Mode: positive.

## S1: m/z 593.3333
124.076 11 C7H10NO+
180.102 100 C10H14NO2+
181.105 10
303.169 44 C17H23N2O3+
304.173 9
344.172 5
Annotation: Tentatively Urobilinogen, CCC1=C(C)C(Cc2[nH]c(Cc3[nH]c(CC4NC(=O)C(C)=C4CC)c(C)c3CCC(=O)O)c(CCC(=O)O)c2C)NC1=O (C33H44N4O6, [M+H]+). Likely class: Tetrapyrroles and derivatives. tR 4.5 min.
Possible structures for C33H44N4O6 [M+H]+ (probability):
- 0.65 Urobilinogen, CCC1=C(C)C(Cc2[nH]c(Cc3[nH]c(CC4NC(=O)C(C)=C4CC)c(C)c3CCC(=O)O)c(CCC(=O)O)c2C)NC1=O
- 0.06 CCC1=C(C)C(Cc2[nH]c(Cc3[nH]c(CC4NC(=O)C(CC)=C4C)c(C)c3CCC(=O)O)c(CCC(=O)O)c2C)NC1=O
- 0.29 none of these

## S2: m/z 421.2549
81.070 19 C6H9+
93.070 28 C7H9+
95.086 67 C7H11+
107.086 17 C8H11+
109.101 16 C8H13+
121.101 21 C9H13+
126.022 34
135.117 15 C10H15+
199.149 16 C15H19+
321.220 20 C23H29O+
339.232 100 C23H31O2+ loss of CH6O4
340.236 35
357.242 57 C23H33O3+ loss of CH2O2 + H2O
358.245 16
Annotation: C24H37O6+; most likely C24H36O6 as [M+H]+. No structure assigned. Likely class: Steroids and steroid derivatives. tR 4.5 min.

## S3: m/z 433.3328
81.070 34 C6H9+
95.086 35 C7H11+
107.087 21
109.101 27 C8H13+
121.101 21 C9H13+
135.117 24 C10H15+
137.046 100
139.050 81
147.117 21 C11H15+
161.133 22 C12H17+
175.148 19 C13H19+
397.310 20 C27H41O2+ loss of 2 H2O
415.321 56 C27H43O3+ loss of H2O
416.325 20
Annotation: Best ion formula, uncertain: C27H45O4+. tR 4.5 min.

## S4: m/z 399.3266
81.070 100 C6H9+
95.086 70 C7H11+
107.085 52 C8H11+
109.101 61 C8H13+
121.101 58 C9H13+
126.022 74
133.101 55 C10H13+
135.117 50 C10H15+
145.101 56 C11H13+
147.117 56 C11H15+
159.117 54 C12H15+
275.200 51 C18H27O2+
381.316 53 C27H41O+ loss of H2O
399.327 72 C27H43O2+ precursor
Annotation: Best ion formula, uncertain: C27H43O2+. tR 4.5 min.

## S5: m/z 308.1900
57.070 13 C4H9+
71.086 10 C5H11+
81.070 6 C6H9+
85.101 6 C6H13+
95.086 11 C7H11+
109.101 7 C8H13+
126.022 100 C2H8NO3S+
Annotation: C14H30NO4S+; most likely C14H29NO4S as [M+H]+. No structure assigned. Likely class: Fatty Acyls. tR 4.5 min.
Possible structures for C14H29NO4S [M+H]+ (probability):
- 0.20 Tau-C12:0, CCCCCCCCCCCC(=O)NCCS(=O)(=O)O
- 0.80 none of these

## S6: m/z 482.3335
75.027 100 C3H7S+
92.053 28 C3H10NS+
126.022 58 C2H8NO3S+
161.132 19 C12H17+
175.148 15 C13H19+
201.164 19 C15H21+
208.064 16 C7H14NO4S+
319.242 16 C24H31+
337.252 29 C24H33O+
339.268 17 C24H35O+
428.298 59 C27H42NOS+ loss of 3 H2O
429.302 22
464.282 42
465.285 16
Annotation: C27H48NO4S+; most likely C27H47NO4S as [M+H]+. No structure assigned. Likely class: Steroids and steroid derivatives. This scan alone may not settle the call. tR 4.5 min.
Possible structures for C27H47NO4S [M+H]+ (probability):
- 0.32 CSCCNC(=O)CCC(C)C1CCC2C3C(O)CC4CC(O)CCC4(C)C3CC(O)C12C
- 0.11 CSCCNC(=O)CCC(C)C1CCC2C3C(O)C(O)C4CC(O)CCC4(C)C3CCC12C
- 0.57 none of these

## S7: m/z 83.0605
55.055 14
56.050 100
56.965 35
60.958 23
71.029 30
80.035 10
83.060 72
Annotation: Tentatively Fomepizole, Cc1cn[nH]c1 (C4H6N2, [M+H]+). tR 4.6 min.

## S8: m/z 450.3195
76.039 16 C2H6NO2+
76.076 26 C3H10NO+
81.070 17 C6H9+
145.101 16 C11H13+
159.117 19 C12H15+
213.164 17 C16H21+
215.179 18 C16H23+
321.257 16 C24H33+
339.268 22 C24H35O+
397.310 100
398.313 38
414.307 38
414.347 24
415.327 39
Annotation: Composition C26H44NO5+; not identified further. Likely class: Steroids and steroid derivatives. tR 4.6 min.

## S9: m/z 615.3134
59.050 21 C3H7O+
117.091 8 C6H13O2+
146.058 12 C7H9NNaO+
190.084 5 C9H13NNaO2+
202.084 82 C10H13NNaO2+
203.088 7
281.162 4
313.151 100
314.154 18
325.152 36
326.154 6
615.315 10 C33H44N4NaO6+ precursor
Annotation: Tentatively Urobilinogen, CCC1=C(C)C(Cc2[nH]c(Cc3[nH]c(CC4NC(=O)C(C)=C4CC)c(C)c3CCC(=O)O)c(CCC(=O)O)c2C)NC1=O (C33H44N4O6, [M+Na]+). Likely class: Tetrapyrroles and derivatives. tR 4.6 min.
Possible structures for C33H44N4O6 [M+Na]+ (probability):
- 0.55 Urobilinogen, CCC1=C(C)C(Cc2[nH]c(Cc3[nH]c(CC4NC(=O)C(C)=C4CC)c(C)c3CCC(=O)O)c(CCC(=O)O)c2C)NC1=O
- 0.16 CCC1=C(C)C(Cc2[nH]c(Cc3[nH]c(CC4NC(=O)C(CC)=C4C)c(C)c3CCC(=O)O)c(CCC(=O)O)c2C)NC1=O
- 0.29 none of these

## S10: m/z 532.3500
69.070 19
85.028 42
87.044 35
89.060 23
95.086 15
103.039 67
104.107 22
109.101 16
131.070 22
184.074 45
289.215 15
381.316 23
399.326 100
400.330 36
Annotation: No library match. No formula scored well. By mass alone: 109.101 C8H13+, 104.107 C5H14NO+, 103.039 C4H7O3+, 95.086 C7H11+, 89.060 C4H9O2+, 87.044 C4H7O2+, 85.028 C4H5O2+, 69.070 C5H9+. tR 4.6 min.

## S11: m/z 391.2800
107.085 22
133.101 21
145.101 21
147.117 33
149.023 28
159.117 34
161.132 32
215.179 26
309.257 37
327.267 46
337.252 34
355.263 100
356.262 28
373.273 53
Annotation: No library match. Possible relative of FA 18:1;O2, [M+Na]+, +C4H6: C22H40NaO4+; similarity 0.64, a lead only. Candidate ion formulas, none certain: C22H40NaO4+, score 0.09. By mass alone: 161.132 C12H17+, 159.117 C12H15+, 147.117 C11H15+, 145.101 C11H13+, 133.101 C10H13+, 107.085 C8H11+. tR 4.6 min.

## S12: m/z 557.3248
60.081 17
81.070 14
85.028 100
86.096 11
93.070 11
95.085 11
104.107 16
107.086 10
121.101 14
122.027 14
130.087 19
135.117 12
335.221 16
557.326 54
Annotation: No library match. No formula scored well. By mass alone: 135.117 C10H15+, 121.101 C9H13+, 107.086 C8H11+, 104.107 C5H14NO+, 95.085 C7H11+, 93.070 C7H9+, 86.096 C5H12N+, 85.028 C4H5O2+, 81.070 C6H9+, 60.081 C3H10N+. tR 4.6 min.

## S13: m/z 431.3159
81.070 18 C6H9+
95.085 16 C7H11+
109.101 24 C8H13+
133.065 23 C9H9O+
145.101 17 C11H13+
155.085 31 C12H11+
173.096 30 C12H13O+
183.117 23 C14H15+
211.148 16 C16H19+
337.252 17 C24H33O+ loss of C3H10O3
395.294 43 C27H39O2+ loss of 2 H2O
413.305 100 C27H41O3+ loss of H2O
414.308 35
431.318 18 C27H43O4+ precursor
Annotation: Composition C27H43O4+; not identified further. This scan alone may not settle the call. tR 4.6 min.

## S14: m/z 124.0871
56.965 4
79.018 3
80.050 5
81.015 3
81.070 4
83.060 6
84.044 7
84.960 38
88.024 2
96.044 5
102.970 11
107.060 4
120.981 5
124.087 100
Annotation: Best ion formula, uncertain: C6H10N3+. Another ion of the same compound would help confirm this. tR 4.6 min.

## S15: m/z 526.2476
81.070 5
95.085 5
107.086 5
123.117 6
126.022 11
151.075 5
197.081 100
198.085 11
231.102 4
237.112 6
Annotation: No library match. No formula scored well. By mass alone: 123.117 C9H15+, 107.086 C8H11+, 95.085 C7H11+. tR 4.7 min.

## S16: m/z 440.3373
81.070 29 C6H9+
85.028 30 C4H5O2+
87.044 38 C4H7O2+
95.086 29 C7H11+
107.087 21 C8H11+
109.101 19 C8H13+
121.101 25 C9H13+
123.118 28
141.128 21 C9H17O+
149.096 100 C10H13O+
369.279 98 C25H37O2+ loss of H9NO3
370.282 34
387.290 57 C25H39O3+ loss of 2 H2O + NH3
388.294 21
Annotation: C25H46NO5+; most likely C25H42O5 as [M+NH4]+. No structure assigned. Likely class: Steroids and steroid derivatives. tR 4.7 min.
Possible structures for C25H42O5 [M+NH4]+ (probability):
- 0.06 CC(CC(C)C1CCC2C3C(O)CC4CC(O)CCC4(C)C3CC(O)C12C)C(=O)O
- 0.04 CCC1C(O)C2C3CCC(C(C)CC(=O)O)C3(C)CC(O)C2C2(C)CCC(O)CC12
- 0.03 7-Methyl-cholic acid, CC(CCC(=O)O)C1CCC2C3C(CC(O)C12C)C1(C)CCC(O)CC1CC3(C)O
- 0.87 none of these

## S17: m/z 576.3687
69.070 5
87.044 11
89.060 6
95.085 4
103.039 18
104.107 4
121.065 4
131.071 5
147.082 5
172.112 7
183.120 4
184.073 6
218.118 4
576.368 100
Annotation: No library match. No formula scored well. By mass alone: 172.112 C12H14N+, 104.107 C5H14NO+, 103.039 C4H7O3+, 95.085 C7H11+, 89.060 C4H9O2+, 87.044 C4H7O2+, 69.070 C5H9+. tR 4.7 min.

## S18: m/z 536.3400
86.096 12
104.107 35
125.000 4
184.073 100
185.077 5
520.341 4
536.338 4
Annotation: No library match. No formula scored well. By mass alone: 104.107 C5H14NO+, 86.096 C5H12N+. tR 4.7 min.

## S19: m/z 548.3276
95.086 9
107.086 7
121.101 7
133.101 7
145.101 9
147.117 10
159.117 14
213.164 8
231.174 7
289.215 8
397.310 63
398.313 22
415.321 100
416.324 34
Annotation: C27H50NO8S+; most likely C27H46O8S as [M+NH4]+. No structure assigned. tR 4.7 min.

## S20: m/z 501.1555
95.085 9 C7H11+
107.049 100 C7H7O+
108.052 8
126.022 11
151.039 9 C8H7O3+
195.029 32 C9H7O5+
259.060 10 C14H11O5+
271.060 12 C15H11O5+
301.070 11 C16H13O6+
313.070 27 C17H13O6+
395.113 20 C22H19O7+
407.112 25 C23H19O7+ loss of C6H6O
466.299 14
467.294 10
Annotation: [M+H]+ of C29H24O8; a weak lead is gericudranin D, O=C1c2c(O)c(Cc3ccc(O)cc3)c(O)c(Cc3ccc(O)cc3)c2OC(c2ccc(O)cc2)C1O or something close to it. tR 4.7 min.
Possible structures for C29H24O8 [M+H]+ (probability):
- 0.32 gericudranin D, O=C1c2c(O)c(Cc3ccc(O)cc3)c(O)c(Cc3ccc(O)cc3)c2OC(c2ccc(O)cc2)C1O
- 0.68 none of these

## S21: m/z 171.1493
55.055 10 C4H7+
69.071 6 C5H9+
72.045 69 C3H6NO+ loss of C6H13N
83.086 19 C6H11+ loss of C3H8N2O
86.097 7 C5H12N+ loss of C4H7NO
89.071 98 C3H9N2O+ loss of C6H10
109.102 5 C8H13+ loss of CH6N2O
122.021 6
129.071 4
130.968 4
148.979 7
150.016 9
171.149 100 C9H19N2O+ precursor
Annotation: C9H19N2O+; most likely C9H18N2O as [M+H]+. No structure assigned. tR 4.7 min.
Possible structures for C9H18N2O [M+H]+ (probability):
- 0.48 3-Cyclohexyl-1,1-dimethylurea, CN(C)C(=O)NC1CCCCC1
- 0.52 none of these

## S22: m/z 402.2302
67.054 20 C5H7+
79.054 10 C6H7+
81.070 25 C6H9+
93.070 18 C7H9+
95.085 22 C7H11+
107.086 14 C8H11+
109.101 12 C8H13+
121.101 31 C9H13+
126.022 67 C2H8NO3S+
135.117 25 C10H15+
149.132 12 C11H17+
277.215 100 C18H29O2+
278.219 23
402.231 18 C20H36NO5S+ precursor
Annotation: Tentatively the lipid FA 18:3;O amide of taurine (C20H35NO5S, [M+H]+). tR 4.7 min.

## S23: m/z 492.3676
81.070 19 C6H9+
95.085 17 C7H11+
100.076 100 C5H10NO+
107.085 14 C8H11+
109.101 22 C8H13+
118.086 32 C5H12NO2+
126.022 17
149.096 21 C10H13O+
165.091 16 C10H13O2+
179.070 16 C10H11O3+
184.074 21 C9H12O4+•
456.347 67 C29H46NO3+ loss of 2 H2O
457.351 29
474.360 17 C29H48NO4+ loss of H2O
Annotation: [M+H]+ of C29H49NO5; a weak lead is Val-DCA, CC(C)C(NC(=O)CCC(C)C1CCC2C3CCC4CC(O)CCC4(C)C3CC(O)C12C)C(=O)O or something close to it. Likely class: Steroids and steroid derivatives. tR 4.7 min.

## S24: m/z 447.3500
81.070 52 C6H9+
95.085 70 C7H11+
107.085 51 C8H11+
109.101 53 C8H13+
121.101 45 C9H13+
133.101 37 C10H13+
147.117 39 C11H15+
153.041 60
159.117 48 C12H15+
253.195 54
271.205 63 C19H27O+
395.295 64 C27H39O2+ loss of CH8O2
413.305 100 C27H41O3+ loss of CH6O
429.303 42
Annotation: Best ion formula, uncertain: C28H47O4+. This scan alone may not settle the call. tR 4.7 min.

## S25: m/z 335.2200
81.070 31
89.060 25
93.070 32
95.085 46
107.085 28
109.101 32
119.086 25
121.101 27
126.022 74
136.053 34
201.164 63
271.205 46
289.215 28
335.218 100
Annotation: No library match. No formula scored well. Mass differences fit CH2O2 to 289.215, CH2O2 + H2O to 271.205. By mass alone: 121.101 C9H13+, 119.086 C9H11+, 109.101 C8H13+, 107.085 C8H11+, 95.085 C7H11+, 93.070 C7H9+, 89.060 C4H9O2+, 81.070 C6H9+. tR 4.8 min.

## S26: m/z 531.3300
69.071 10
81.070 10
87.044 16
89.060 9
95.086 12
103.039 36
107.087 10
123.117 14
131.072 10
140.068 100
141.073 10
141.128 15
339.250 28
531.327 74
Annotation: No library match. No formula scored well. By mass alone: 123.117 C9H15+, 107.087 C8H11+, 103.039 C4H7O3+, 95.086 C7H11+, 89.060 C4H9O2+, 87.044 C4H7O2+, 81.070 C6H9+, 69.071 C5H9+. tR 4.8 min.

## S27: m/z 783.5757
145.101 34 C11H13+
149.132 16 C11H17+
215.179 11 C16H23+
309.257 100 C23H33+
310.260 39
337.252 24 C24H33O+
338.255 11
355.263 84 C24H35O2+
356.266 33
357.278 30 C24H37O2+
373.273 91 C24H37O3+
374.277 37
391.284 33 C24H39O4+
392.287 12
Annotation: Best ion formula, uncertain: C48H79O8+. tR 4.8 min.
Possible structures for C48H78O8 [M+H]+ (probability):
- 0.29 CC(CCC(=O)OC1CCC2(C)C(C1)CC(O)C1C2CC(O)C2(C)C(C(C)CCC(=O)O)CCC12)C1CCC2C3CCC4CC(O)CCC4(C)C3CC(O)C12C
- 0.14 CC(CCC(=O)O)C1CCC2C3C(O)CC4CC(OC(=O)CCC(C)C5CCC6C7C(O)CC8CC(O)CCC8(C)C7CC(O)C56C)CCC4(C)C3CCC12C
- 0.04 CC(CCC(=O)OC1CCC2(C)C(C1)CC(O)C1C2CC(O)C2(C)C(C(C)CCC(=O)O)CCC12)C1CCC2C3C(O)CC4CC(O)CCC4(C)C3CCC12C
- 0.53 none of these

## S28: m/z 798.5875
145.101 15 C11H13+
149.132 6 C11H17+
215.179 5 C16H23+
309.257 67 C23H33+
310.260 16
319.241 5 C24H31+
337.252 18 C24H33O+
338.255 5
355.263 58 C24H35O2+
356.266 15
373.273 82 C24H37O3+
374.277 22
391.284 100 C24H39O4+
392.287 27
Annotation: Likely 12-Ketolithocholic acid, CC(CCC(=O)O)C1CCC2C3CCC4CC(O)CCC4(C)C3CC(=O)C12C or a close isomer (C24H38O4, [2M+NH4]+). Likely class: Steroids and steroid derivatives. Another ion of the same compound would help confirm this. tR 4.8 min.

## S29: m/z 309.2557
81.070 7 C6H9+
95.085 6 C7H11+
107.085 8 C8H11+
145.101 47 C11H13+
146.105 7
147.117 8 C11H15+
149.133 18 C11H17+
161.132 8 C12H17+
199.148 9 C15H19+
201.164 9 C15H21+
213.164 8 C16H21+ loss of C7H12
215.180 9 C16H23+ loss of C7H10
227.179 8 C17H23+ loss of C6H10
309.257 100 C23H33+ precursor
Annotation: Best ion formula, uncertain: C23H33+. May be an in-source fragment. tR 4.8 min.

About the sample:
Sample origin: Mus musculus
Acquired on: Q Exactive
Sample metadata: method: RPLC positive mode Q Exactive; treatment: intermittent hypoxia and hypercapnia; medium: high-fat diet; genotype: Ldlr knockout; health: obstructive sleep apnea model; time: age 16 weeks; material: feces
Title: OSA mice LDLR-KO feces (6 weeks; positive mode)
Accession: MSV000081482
